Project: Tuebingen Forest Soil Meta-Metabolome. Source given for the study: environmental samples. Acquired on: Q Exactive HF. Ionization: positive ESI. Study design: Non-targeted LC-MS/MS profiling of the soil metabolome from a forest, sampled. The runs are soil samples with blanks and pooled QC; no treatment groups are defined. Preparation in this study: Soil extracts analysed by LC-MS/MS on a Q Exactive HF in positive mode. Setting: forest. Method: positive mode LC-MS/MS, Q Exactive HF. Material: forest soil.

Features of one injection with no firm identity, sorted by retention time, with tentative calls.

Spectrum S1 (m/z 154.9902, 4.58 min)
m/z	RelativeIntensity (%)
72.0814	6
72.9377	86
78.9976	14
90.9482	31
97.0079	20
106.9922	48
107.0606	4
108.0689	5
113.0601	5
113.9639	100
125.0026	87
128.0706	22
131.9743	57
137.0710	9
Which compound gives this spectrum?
Likely iron adduct ion: FeC4H7N2O+.

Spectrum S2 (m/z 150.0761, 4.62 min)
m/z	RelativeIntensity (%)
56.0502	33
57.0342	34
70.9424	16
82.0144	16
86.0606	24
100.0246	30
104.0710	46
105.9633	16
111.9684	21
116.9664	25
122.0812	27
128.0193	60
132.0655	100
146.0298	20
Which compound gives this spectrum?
Likely formula C5H11NO4 ([M+H]+, ion C5H12NO4+). Some main peaks are unassigned, so the spectrum may be mixed.

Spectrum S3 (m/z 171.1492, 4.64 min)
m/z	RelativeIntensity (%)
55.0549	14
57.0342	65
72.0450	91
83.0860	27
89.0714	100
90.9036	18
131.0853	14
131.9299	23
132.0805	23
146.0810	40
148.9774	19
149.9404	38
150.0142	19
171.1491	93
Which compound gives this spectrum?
Likely formula C9H18N2O ([M+H]+, ion C9H19N2O+).
Assigned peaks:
- 171.1491 C9H19N2O+ precursor
- 89.0714 C3H9N2O+
- 83.0860 C6H11+
- 72.0450 C3H6NO+
- 57.0342 C3H5O+
- 55.0549 C4H7+

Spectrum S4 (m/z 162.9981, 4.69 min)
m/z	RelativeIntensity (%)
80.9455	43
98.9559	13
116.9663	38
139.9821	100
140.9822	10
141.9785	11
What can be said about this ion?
Reads as inorganic or metal-containing ion.

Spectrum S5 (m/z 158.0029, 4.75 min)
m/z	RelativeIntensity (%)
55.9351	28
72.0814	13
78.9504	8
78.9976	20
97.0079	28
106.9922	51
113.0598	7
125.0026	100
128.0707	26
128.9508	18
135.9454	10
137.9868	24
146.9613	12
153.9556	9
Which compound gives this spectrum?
Unknown.

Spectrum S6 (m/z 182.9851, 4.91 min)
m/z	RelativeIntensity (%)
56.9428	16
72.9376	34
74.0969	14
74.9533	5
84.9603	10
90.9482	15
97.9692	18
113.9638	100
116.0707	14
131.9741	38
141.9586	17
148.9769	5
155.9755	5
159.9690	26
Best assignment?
Reads as inorganic or metal-containing ion.

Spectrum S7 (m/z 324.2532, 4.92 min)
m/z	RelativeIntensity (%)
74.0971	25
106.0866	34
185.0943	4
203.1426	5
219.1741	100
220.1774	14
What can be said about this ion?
Tentatively 4-[[bis(2-hydroxyethyl)amino]methyl]-2,6-ditert-butylphenol, CC(C)(C)c1cc(CN(CCO)CCO)cc(C(C)(C)C)c1O (C19H33NO3, [M+H]+). Likely class: Benzene and substituted derivatives.
Assigned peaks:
- 219.1741 C15H23O+
- 106.0866 C4H12NO2+
- 74.0971 C4H12N+
Possible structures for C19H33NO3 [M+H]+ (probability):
- 4-[[bis(2-hydroxyethyl)amino]methyl]-2,6-ditert-butylphenol, CC(C)(C)c1cc(CN(CCO)CCO)cc(C(C)(C)C)c1O: 59%
- 2-[[bis(2-hydroxyethyl)amino]methyl]-4,6-ditert-butylphenol, CC(C)(C)c1cc(CN(CCO)CCO)c(O)c(C(C)(C)C)c1: 4%
- CC(C)(C)CC(C)(C)c1ccc(O)c(CN(CCO)CCO)c1: 4%
- not listed: 33%

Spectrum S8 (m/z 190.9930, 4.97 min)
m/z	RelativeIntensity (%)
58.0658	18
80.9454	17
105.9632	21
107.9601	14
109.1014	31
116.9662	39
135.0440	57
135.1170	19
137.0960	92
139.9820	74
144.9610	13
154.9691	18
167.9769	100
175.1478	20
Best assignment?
Reads as inorganic or metal-containing ion.

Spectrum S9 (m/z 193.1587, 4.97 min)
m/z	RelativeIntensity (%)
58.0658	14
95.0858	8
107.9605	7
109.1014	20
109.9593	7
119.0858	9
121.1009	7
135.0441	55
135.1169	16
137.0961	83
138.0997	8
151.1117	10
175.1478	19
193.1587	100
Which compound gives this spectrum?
Likely formula C13H20O ([M+H]+, ion C13H21O+).
Assigned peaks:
- 193.1587 C13H21O+ precursor
- 175.1478 C13H19+
- 151.1117 C10H15O+
- 137.0961 C9H13O+
- 135.1169 C10H15+
- 119.0858 C9H11+
- 109.1014 C8H13+
- 95.0858 C7H11+

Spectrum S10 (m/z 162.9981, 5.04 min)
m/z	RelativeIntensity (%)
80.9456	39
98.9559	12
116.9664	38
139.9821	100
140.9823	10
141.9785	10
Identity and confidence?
Reads as inorganic or metal-containing ion.

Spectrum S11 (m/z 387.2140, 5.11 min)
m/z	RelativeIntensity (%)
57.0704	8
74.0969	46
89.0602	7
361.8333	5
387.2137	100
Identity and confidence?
Composition C21H32NaO5+; not identified further. This ion alone may not settle the call.

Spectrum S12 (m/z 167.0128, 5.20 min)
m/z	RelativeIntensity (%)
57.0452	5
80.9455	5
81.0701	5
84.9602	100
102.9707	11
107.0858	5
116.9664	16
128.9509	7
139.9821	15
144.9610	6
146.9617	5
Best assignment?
Reads as inorganic or metal-containing ion. This scan alone may not settle the call.

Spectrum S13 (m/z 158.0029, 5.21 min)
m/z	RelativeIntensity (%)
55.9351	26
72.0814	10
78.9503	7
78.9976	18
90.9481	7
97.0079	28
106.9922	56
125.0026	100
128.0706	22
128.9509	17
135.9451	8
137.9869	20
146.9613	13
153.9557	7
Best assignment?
Unassigned.

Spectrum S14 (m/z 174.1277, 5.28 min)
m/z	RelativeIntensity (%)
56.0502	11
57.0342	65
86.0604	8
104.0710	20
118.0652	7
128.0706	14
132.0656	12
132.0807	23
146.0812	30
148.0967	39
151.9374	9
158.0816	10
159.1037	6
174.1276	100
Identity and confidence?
Best ion formula, uncertain: C12H16N+. Some main peaks are unassigned, so the spectrum may be mixed.

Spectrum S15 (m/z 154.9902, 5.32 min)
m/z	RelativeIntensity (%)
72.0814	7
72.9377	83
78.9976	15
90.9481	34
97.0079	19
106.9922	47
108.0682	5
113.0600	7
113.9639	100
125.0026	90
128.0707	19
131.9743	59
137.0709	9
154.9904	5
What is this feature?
Likely iron adduct ion: FeC4H7N2O+.

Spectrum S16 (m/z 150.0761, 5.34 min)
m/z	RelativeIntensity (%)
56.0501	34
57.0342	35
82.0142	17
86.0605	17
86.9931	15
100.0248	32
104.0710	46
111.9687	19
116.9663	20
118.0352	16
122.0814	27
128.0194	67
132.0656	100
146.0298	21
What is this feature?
Likely formula C5H11NO4 ([M+H]+, ion C5H12NO4+).

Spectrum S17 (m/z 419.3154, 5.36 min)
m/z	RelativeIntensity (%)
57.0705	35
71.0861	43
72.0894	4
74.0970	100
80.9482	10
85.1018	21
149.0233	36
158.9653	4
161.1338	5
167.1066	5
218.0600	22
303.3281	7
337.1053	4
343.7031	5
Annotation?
Likely formula C26H42O4 ([M+H]+, ion C26H43O4+). Likely class: Benzene and substituted derivatives.
Assigned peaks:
- 167.1066 C10H15O2+
- 149.0233 C8H5O3+
- 85.1018 C6H13+
- 71.0861 C5H11+
- 57.0705 C4H9+
Possible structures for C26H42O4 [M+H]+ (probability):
- Diisononyl phthalate, CC(C)CCCCCCOC(=O)c1ccccc1C(=O)OCCCCCCC(C)C: 30%
- Bis(3,5,5-trimethylhexyl) phthalate, CC(CCOC(=O)c1ccccc1C(=O)OCCC(C)CC(C)(C)C)CC(C)(C)C: 6%
- CC(C)CCCCCCCOC(=O)c1ccccc1C(=O)OCCCCCC(C)C: 3%
- not listed: 61%

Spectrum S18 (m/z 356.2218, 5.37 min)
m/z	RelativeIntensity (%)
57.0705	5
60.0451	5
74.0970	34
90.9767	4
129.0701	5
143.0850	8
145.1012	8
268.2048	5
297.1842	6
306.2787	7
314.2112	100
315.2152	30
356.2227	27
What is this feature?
Best ion formula, uncertain: C22H30NO3+.
Assigned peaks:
- 356.2227 C22H30NO3+ precursor
- 314.2112 C20H28NO2+
- 145.1012 C11H13+
- 143.0850 C11H11+
- 129.0701 C10H9+
- 74.0970 C4H12N+
- 60.0451 C2H6NO+
- 57.0705 C4H9+

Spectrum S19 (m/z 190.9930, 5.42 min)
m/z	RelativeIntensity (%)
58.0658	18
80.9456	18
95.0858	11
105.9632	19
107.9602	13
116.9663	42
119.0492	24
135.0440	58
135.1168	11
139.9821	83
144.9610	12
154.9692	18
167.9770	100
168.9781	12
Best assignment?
Reads as inorganic or metal-containing ion.

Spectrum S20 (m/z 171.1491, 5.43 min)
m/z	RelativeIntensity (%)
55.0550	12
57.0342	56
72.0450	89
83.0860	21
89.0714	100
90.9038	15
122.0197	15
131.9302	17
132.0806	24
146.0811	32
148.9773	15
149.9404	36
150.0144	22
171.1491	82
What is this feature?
Likely formula C9H18N2O ([M+H]+, ion C9H19N2O+).
Assigned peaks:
- 171.1491 C9H19N2O+ precursor
- 89.0714 C3H9N2O+
- 83.0860 C6H11+
- 72.0450 C3H6NO+
- 57.0342 C3H5O+
- 55.0550 C4H7+

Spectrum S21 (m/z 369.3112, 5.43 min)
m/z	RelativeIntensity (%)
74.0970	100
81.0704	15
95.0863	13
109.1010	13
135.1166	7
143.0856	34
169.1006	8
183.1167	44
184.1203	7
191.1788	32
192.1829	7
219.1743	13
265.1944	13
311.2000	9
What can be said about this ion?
Best ion formula, uncertain: C21H41N2O3+. This ion alone may not settle the call.
Assigned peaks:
- 191.1788 C14H23+
- 183.1167 C14H15+
- 169.1006 C13H13+
- 143.0856 C11H11+
- 135.1166 C10H15+
- 109.1010 C8H13+
- 95.0863 C7H11+
- 81.0704 C6H9+
- 74.0970 C4H12N+

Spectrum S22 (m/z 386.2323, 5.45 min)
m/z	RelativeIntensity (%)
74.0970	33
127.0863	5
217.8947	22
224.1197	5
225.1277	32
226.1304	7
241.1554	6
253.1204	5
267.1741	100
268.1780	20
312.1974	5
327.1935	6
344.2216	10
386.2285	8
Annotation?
Best ion formula, uncertain: C23H32NO4+.
Assigned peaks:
- 344.2216 C21H30NO3+
- 267.1741 C19H23O+
- 225.1277 C16H17O+
- 74.0970 C4H12N+

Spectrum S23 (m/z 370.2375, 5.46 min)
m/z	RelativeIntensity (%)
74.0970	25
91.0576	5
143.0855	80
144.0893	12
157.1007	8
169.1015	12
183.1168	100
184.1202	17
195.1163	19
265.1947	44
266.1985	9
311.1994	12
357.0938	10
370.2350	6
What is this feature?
Likely formula C23H31NO3 ([M+H]+, ion C23H32NO3+).
Assigned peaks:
- 370.2350 C23H32NO3+ precursor
- 265.1947 C20H25+
- 195.1163 C15H15+
- 183.1168 C14H15+
- 169.1015 C13H13+
- 157.1007 C12H13+
- 143.0855 C11H11+
- 74.0970 C4H12N+

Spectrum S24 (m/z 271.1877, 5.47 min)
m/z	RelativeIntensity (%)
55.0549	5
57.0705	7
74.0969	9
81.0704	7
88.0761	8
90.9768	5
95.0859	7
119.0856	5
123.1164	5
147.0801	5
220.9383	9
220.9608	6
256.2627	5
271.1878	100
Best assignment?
Composition C13H28NaO4+; not identified further. This ion alone may not settle the call.

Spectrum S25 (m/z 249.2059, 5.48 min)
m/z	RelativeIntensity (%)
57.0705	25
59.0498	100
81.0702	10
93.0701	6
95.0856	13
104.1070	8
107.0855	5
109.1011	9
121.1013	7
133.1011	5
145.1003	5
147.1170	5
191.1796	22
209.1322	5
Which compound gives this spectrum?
Likely formula C13H28O4 ([M+H]+, ion C13H29O4+). Likely class: Organooxygen compounds.
Assigned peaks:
- 147.1170 C11H15+
- 109.1011 C8H13+
- 107.0855 C8H11+
- 95.0856 C7H11+
- 93.0701 C7H9+
- 81.0702 C6H9+
- 59.0498 C3H7O+
- 57.0705 C4H9+

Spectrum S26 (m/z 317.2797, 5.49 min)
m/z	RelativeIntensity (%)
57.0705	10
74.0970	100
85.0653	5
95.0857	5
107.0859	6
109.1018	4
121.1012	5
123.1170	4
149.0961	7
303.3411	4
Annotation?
Best ion formula, uncertain: C17H37N2O3+.
Assigned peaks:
- 149.0961 C10H13O+
- 123.1170 C9H15+
- 109.1018 C8H13+
- 107.0859 C8H11+
- 95.0857 C7H11+
- 85.0653 C5H9O+
- 74.0970 C4H12N+
- 57.0705 C4H9+

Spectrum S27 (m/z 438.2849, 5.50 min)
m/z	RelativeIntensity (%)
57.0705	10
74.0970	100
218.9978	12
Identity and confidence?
Ranked ion formulas (unconfirmed): C24H40NO6+ (score 0.23, explains 35%). Low-mass fragments fit 74.0970 C4H12N+.

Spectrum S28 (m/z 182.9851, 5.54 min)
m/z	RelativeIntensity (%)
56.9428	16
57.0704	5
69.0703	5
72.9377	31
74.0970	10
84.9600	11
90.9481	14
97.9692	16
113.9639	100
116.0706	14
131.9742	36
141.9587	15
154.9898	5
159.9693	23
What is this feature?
Reads as inorganic or metal-containing ion.

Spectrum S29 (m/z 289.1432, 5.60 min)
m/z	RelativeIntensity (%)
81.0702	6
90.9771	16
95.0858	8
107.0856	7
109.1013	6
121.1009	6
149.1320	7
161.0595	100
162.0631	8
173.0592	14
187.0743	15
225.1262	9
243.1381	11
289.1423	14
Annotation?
Tentatively CC1(C(=O)O)CCCC2(C)c3ccc(O)cc3C(=O)CC12 (C17H20O4, [M+H]+). Likely class: Prenol lipids.
Assigned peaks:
- 289.1423 C17H21O4+ precursor
- 243.1381 C16H19O2+
- 173.0592 C11H9O2+
- 161.0595 C10H9O2+
- 149.1320 C11H17+
- 109.1013 C8H13+
- 107.0856 C8H11+
- 95.0858 C7H11+
- 81.0702 C6H9+
Possible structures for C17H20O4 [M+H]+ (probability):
- CC1(C(=O)O)CCCC2(C)c3ccc(O)cc3C(=O)CC12: 61%
- CC1(C(=O)O)CCCC2(C)c3cc(O)ccc3C(=O)CC12 (in silico): 3%
- not listed: 36%
